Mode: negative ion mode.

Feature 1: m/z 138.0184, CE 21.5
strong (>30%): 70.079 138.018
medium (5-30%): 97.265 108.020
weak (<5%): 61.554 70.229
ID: Reads as inorganic or metal-containing ion. A better scan would help confirm this. (p = 0.78). It comes off at 1254 s.

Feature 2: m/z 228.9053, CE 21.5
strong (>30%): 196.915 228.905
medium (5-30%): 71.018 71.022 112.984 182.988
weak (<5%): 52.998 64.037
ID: Reads as inorganic or metal-containing ion. (p = 0.80). It comes off at 1258 s.

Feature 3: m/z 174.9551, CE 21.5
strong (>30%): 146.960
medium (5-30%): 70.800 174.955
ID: Reads as inorganic or metal-containing ion. A better scan would help confirm this. (p = 0.78). It comes off at 1258 s.

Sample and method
Organism: Solanum lycopersicum
Acquired on: Thermo Q Exactive Plus Orbitrap
This injection: material: roots; method: C30 reversed phase, negative mode; treatment: hypoxia (48 h waterlogging); extract: isopropanol/chloroform/methanol lipid extraction; strain: Moneymaker
Data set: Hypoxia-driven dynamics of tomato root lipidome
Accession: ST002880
